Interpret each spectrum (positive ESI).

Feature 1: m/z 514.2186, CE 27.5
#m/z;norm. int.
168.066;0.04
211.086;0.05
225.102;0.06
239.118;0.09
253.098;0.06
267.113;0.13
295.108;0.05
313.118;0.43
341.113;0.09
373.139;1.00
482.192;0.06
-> Candidate ion formulas, none certain: C26H32N3O8+, score 0.69. The first would be C26H31N3O8 as [M+H]+. Under C26H32N3O8+: peaks explained: 373.139 C19H21N2O6+, 341.113 C18H17N2O5+, 313.118 C17H17N2O4+, 295.108 C17H15N2O3+, 267.113 C16H15N2O2+, 253.098 C15H13N2O2+, 239.118 C15H15N2O+, 225.102 C14H13N2O+, 211.086 C13H11N2O+, 168.066 C8H10NO3+.

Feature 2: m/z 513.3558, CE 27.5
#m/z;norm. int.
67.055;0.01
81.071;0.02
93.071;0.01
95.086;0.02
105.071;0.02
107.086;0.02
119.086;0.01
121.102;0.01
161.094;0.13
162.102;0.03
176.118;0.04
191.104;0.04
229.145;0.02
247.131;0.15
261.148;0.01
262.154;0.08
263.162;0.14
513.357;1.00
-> By mass alone: 121.102 C9H13+, 119.086 C9H11+, 95.086 C7H11+. Candidate ion formulas, none certain: C30H50NaO5+, score 0.12.

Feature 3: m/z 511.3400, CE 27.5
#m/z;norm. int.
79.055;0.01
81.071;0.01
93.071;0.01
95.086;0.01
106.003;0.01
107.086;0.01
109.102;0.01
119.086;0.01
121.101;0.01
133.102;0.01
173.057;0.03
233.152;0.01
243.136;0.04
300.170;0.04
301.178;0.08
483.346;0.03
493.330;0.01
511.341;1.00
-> Precursor loses H2O to 493.330, CO to 483.346. By mass alone: 133.102 C10H13+, 121.101 C9H13+, 119.086 C9H11+, 109.102 C8H13+, 107.086 C8H11+. Candidate ion formulas, none certain: C30H48NaO5+, score 0.17.

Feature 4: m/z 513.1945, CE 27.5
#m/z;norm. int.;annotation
67.055;0.02;C5H7+
81.071;0.02;C6H9+
85.029;0.01;C4H5O2+
85.065;0.04;C5H9O+
93.070;0.01;C7H9+
95.086;0.02;C7H11+
98.976;0.01;
107.086;0.01;C8H11+
157.047;0.02;C5H10NaO4+
169.047;0.02;C6H10NaO4+
219.063;0.02;C10H12NaO4+
234.086;0.09;C11H15NaO4+•
235.094;0.01;C11H16NaO4+
297.243;0.01;C18H33O3+
301.089;0.04;
315.254;0.01;
397.145;0.02;
513.194;1.00;C22H34NaO12+ precursor
-> Ion formula probably C22H34NaO12+. (p = 0.69).

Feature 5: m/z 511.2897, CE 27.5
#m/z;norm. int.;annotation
57.034;0.34;C3H5O+
61.029;0.39;C2H5O2+
67.055;0.39;C5H7+
69.071;0.37;C5H9+
79.055;0.38;C6H7+
81.071;0.58;C6H9+
85.029;0.34;C4H5O2+
91.055;0.58;C7H7+
93.070;0.39;C7H9+
95.086;0.35;C7H11+
97.065;0.32;C6H9O+
105.070;0.83;C8H9+
119.086;0.49;C9H11+
129.055;0.40;C6H9O3+
133.101;0.51;C10H13+
157.086;0.36;C8H13O3+
275.201;1.00;C18H27O2+
349.237;0.32;C21H33O4+
-> Ion formula probably C27H43O9+. (p = 0.81).

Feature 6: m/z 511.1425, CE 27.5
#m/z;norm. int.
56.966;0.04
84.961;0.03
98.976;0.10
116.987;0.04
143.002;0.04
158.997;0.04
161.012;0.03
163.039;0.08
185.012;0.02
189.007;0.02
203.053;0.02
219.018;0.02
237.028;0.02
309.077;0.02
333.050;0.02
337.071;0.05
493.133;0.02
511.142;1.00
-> Precursor loses H2O to 493.133.

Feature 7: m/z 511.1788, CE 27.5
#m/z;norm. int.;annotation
69.034;0.01;C4H5O+
105.070;0.01;C8H9+
116.987;0.01;
123.082;0.01;
157.048;0.02;C5H10NaO4+
169.048;0.01;C6H10NaO4+
199.057;0.01;C7H12NaO5+
217.048;0.01;C10H10NaO4+
232.071;0.10;C11H13NaO4+•
233.078;0.01;C11H14NaO4+
249.054;0.01;C16H9O3+
266.058;0.01;
301.089;0.05;C11H18NaO8+
309.077;0.01;
337.072;0.02;
395.131;0.01;C17H24NaO9+
480.166;0.01;
511.180;1.00;C22H32NaO12+ precursor
-> C22H32NaO12+; most likely C22H32O12 as [M+Na]+. No structure assigned. (p = 0.86).

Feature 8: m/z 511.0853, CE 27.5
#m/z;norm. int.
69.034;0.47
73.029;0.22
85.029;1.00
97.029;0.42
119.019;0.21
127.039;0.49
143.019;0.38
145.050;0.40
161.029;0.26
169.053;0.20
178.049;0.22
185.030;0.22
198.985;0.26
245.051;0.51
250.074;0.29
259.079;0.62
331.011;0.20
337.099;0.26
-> By mass alone: 145.050 C6H9O4+, 127.039 C6H7O3+, 97.029 C5H5O2+.

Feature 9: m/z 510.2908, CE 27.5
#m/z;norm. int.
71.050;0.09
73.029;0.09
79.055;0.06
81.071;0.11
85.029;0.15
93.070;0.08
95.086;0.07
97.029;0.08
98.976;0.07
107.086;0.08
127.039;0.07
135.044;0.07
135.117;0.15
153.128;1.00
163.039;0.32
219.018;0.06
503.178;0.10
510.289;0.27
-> By mass alone: 153.128 C10H17O+, 135.117 C10H15+, 127.039 C6H7O3+, 107.086 C8H11+, 97.029 C5H5O2+, 95.086 C7H11+, 93.070 C7H9+, 85.029 C4H5O2+, 79.055 C6H7+.

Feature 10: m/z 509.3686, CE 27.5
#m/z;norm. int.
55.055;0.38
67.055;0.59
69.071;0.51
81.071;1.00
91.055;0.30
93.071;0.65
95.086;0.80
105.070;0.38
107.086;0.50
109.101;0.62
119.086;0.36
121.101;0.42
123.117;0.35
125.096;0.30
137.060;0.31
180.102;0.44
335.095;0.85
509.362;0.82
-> By mass alone: 137.060 C8H9O2+, 125.096 C8H13O+, 123.117 C9H15+, 121.101 C9H13+, 119.086 C9H11+, 109.101 C8H13+, 107.086 C8H11+, 105.070 C8H9+, 95.086 C7H11+, 93.071 C7H9+, 91.055 C7H7+. Commonly read as 91.055 (benzyl or tropylium), though other structures fit.

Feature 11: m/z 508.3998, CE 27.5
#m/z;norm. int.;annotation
55.055;0.16;C4H7+
57.071;0.27;C4H9+
67.055;0.25;C5H7+
69.071;0.18;C5H9+
71.086;0.15;C5H11+
79.055;0.07;C6H7+
81.071;0.33;C6H9+
83.086;0.21;C6H11+
85.102;0.09;C6H13+
93.071;0.16;C7H9+
95.086;0.22;C7H11+
109.102;0.10;C8H13+
121.101;0.08;C9H13+
125.023;0.08;C6H5O3+
153.055;0.50;C8H9O3+
197.046;0.10;C9H9O5+
199.060;0.39;C9H11O5+
465.358;1.00;C28H49O5+
-> Ion formula probably C30H54NO5+. (p = 0.66).

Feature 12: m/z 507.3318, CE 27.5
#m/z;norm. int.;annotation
67.055;0.06;C5H7+
81.071;0.08;C6H9+
95.086;0.07;C7H11+
109.102;0.09;C8H13+
119.086;0.04;C9H11+
137.096;0.13;C9H13O+
165.091;1.00;C10H13O2+
-> Ion formula probably C29H47O7+. Class: Prenol lipids. (p = 0.87).

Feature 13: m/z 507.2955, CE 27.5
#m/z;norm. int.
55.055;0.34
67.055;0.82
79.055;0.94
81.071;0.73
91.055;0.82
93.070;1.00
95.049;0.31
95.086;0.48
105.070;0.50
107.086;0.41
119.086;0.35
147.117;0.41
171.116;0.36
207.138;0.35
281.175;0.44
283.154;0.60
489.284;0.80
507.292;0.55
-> By mass alone: 147.117 C11H15+, 119.086 C9H11+, 107.086 C8H11+, 105.070 C8H9+, 95.086 C7H11+, 95.049 C6H7O+, 93.070 C7H9+, 91.055 C7H7+. Commonly read as 91.055 (benzyl or tropylium), though other structures fit.

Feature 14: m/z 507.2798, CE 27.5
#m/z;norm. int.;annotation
57.034;0.14;C3H5O+
61.029;0.15;C2H5O2+
69.034;0.23;C4H5O+
69.071;0.23;C5H9+
73.029;1.00;C3H5O2+
81.071;0.17;C6H9+
85.029;0.56;C4H5O2+
95.086;0.22;C7H11+
97.029;0.28;C5H5O2+
107.086;0.16;C8H11+
115.039;0.24;C5H7O3+
121.101;0.18;C9H13+
127.039;0.15;C6H7O3+
133.050;0.21;C5H9O4+
145.050;0.14;C6H9O4+
177.164;0.55;C13H21+
195.174;0.36;C13H23O+
213.185;0.60;C13H25O2+
-> C24H43O11+; most likely C24H42O11 as [M+H]+. No structure assigned. (p = 0.85).

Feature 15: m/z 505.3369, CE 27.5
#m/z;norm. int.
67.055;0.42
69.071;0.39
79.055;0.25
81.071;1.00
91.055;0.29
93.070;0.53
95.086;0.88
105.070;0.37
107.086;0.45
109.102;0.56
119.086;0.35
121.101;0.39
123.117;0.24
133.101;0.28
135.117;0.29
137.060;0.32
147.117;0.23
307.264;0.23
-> By mass alone: 147.117 C11H15+, 135.117 C10H15+, 133.101 C10H13+, 123.117 C9H15+, 121.101 C9H13+, 119.086 C9H11+, 109.102 C8H13+, 107.086 C8H11+, 105.070 C8H9+, 95.086 C7H11+, 93.070 C7H9+, 91.055 C7H7+, 79.055 C6H7+. Commonly read as 91.055 (benzyl or tropylium), though other structures fit.

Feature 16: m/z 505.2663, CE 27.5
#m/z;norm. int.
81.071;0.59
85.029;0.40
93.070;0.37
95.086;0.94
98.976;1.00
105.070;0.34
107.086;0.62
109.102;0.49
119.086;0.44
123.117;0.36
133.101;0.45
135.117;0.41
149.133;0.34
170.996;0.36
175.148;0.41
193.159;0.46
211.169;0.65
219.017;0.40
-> By mass alone: 149.133 C11H17+, 135.117 C10H15+, 133.101 C10H13+, 123.117 C9H15+, 119.086 C9H11+, 109.102 C8H13+, 107.086 C8H11+, 105.070 C8H9+, 95.086 C7H11+, 93.070 C7H9+.

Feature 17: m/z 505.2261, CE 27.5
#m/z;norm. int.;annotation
56.965;0.01;
69.992;0.02;
70.066;0.01;
73.029;0.01;C3H5O2+
85.029;0.01;C4H5O2+
86.097;0.01;
97.029;0.01;C5H5O2+
98.976;0.01;
119.086;0.01;C9H11+
137.059;0.01;C8H9O2+
167.071;0.01;C9H11O3+
203.053;0.01;C6H12NaO6+
211.131;0.01;C10H20NaO3+
237.029;0.01;
275.073;0.01;C9H16NaO8+
335.095;0.10;C11H20NaO10+
373.183;0.05;
505.225;1.00;C21H38NaO12+ precursor
-> C21H38NaO12+; most likely C21H38O12 as [M+Na]+. No structure assigned. (p = 0.81).

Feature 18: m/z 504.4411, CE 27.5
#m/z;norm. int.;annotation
55.055;0.43;C4H7+
57.071;0.47;C4H9+
67.055;0.51;C5H7+
69.071;0.40;C5H9+
71.086;0.37;C5H11+
79.055;0.33;C6H7+
81.034;1.00;C5H5O+
81.070;0.76;C6H9+
83.086;0.49;C6H11+
91.055;0.46;C7H7+
93.070;0.38;C7H9+
95.086;0.67;C7H11+
107.086;0.52;C8H11+
119.086;0.40;C9H11+
193.123;0.45;C12H17O2+
423.363;0.81;C30H47O+
459.385;0.36;C30H51O3+
504.442;0.41;C32H58NO3+ precursor
-> C32H58NO3+; most likely C32H54O3 as [M+NH4]+. No structure assigned. (p = 0.79).

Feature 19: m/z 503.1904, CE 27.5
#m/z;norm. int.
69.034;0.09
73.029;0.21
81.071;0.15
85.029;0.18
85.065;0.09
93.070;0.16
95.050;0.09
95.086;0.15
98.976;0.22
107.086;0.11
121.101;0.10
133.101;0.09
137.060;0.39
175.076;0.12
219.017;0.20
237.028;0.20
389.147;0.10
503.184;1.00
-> By mass alone: 133.101 C10H13+, 121.101 C9H13+, 107.086 C8H11+, 95.086 C7H11+, 95.050 C6H7O+, 93.070 C7H9+, 85.065 C5H9O+.

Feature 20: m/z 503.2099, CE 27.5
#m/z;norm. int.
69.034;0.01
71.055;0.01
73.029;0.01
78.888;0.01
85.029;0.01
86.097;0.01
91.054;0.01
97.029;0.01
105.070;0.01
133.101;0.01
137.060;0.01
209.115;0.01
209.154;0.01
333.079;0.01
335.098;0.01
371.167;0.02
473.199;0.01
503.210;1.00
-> Precursor loses CH2O to 473.199, C5H8O4 to 371.167. By mass alone: 133.101 C10H13+, 105.070 C8H9+, 97.029 C5H5O2+, 91.054 C7H7+, 86.097 C5H12N+, 85.029 C4H5O2+, 73.029 C3H5O2+, 69.034 C4H5O+. Commonly read as 91.054 (benzyl or tropylium), 86.097 (leucine or isoleucine immonium), though other structures fit.

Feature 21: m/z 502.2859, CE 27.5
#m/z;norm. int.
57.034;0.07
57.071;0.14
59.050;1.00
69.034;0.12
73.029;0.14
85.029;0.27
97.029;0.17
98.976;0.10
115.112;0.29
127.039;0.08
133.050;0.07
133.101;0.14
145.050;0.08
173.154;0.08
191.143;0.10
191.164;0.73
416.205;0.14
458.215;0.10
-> By mass alone: 173.154 C10H21O2+, 145.050 C6H9O4+, 133.101 C10H13+, 133.050 C5H9O4+, 127.039 C6H7O3+, 115.112 C7H15O+, 97.029 C5H5O2+.

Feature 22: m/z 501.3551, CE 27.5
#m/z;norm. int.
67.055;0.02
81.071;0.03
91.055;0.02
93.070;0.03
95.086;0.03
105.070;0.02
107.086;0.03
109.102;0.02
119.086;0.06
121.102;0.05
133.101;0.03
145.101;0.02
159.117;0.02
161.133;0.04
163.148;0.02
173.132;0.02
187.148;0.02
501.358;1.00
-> By mass alone: 173.132 C13H17+, 163.148 C12H19+, 161.133 C12H17+, 159.117 C12H15+, 145.101 C11H13+, 133.101 C10H13+, 121.102 C9H13+, 119.086 C9H11+, 109.102 C8H13+, 107.086 C8H11+, 105.070 C8H9+, 95.086 C7H11+, 93.070 C7H9+, 91.055 C7H7+. Commonly read as 91.055 (benzyl or tropylium), though other structures fit. Candidate ion formulas, none certain: C29H50NaO5+, score 0.09.

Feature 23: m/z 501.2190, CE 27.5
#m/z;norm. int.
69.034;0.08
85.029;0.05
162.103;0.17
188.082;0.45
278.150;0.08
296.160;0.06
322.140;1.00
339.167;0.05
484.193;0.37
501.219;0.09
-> Precursor loses NH3 to 484.193. Candidate ion formulas, none certain: C21H33N4O10+, score 0.77. Under C21H33N4O10+: assigned ions: 484.193 C21H30N3O10+, 339.167 C15H23N4O5+, 322.140 C15H20N3O5+, 296.160 C14H22N3O4+, 278.150 C14H20N3O3+, 188.082 C10H10N3O+, 162.103 C9H12N3+, 85.029 C4H5O2+, 69.034 C4H5O+.

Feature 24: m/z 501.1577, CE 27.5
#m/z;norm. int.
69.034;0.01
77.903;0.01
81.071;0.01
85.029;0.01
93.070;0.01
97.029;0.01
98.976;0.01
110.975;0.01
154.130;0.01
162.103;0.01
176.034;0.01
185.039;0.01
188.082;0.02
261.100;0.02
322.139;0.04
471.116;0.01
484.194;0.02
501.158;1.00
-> By mass alone: 162.103 C9H12N3+, 97.029 C5H5O2+, 93.070 C7H9+, 85.029 C4H5O2+.

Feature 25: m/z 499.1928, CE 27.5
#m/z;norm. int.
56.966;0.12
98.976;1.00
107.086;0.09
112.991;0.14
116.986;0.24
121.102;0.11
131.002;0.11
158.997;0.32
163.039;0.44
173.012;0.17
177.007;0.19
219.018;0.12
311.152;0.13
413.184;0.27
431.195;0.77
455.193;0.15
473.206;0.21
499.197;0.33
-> By mass alone: 121.102 C9H13+, 107.086 C8H11+.

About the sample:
Source given for the study: Ilex latifolia
Instrument: Q Exactive
Project: Reference metabolome of Ilex latifolia, several tissues, redundant spectra removed
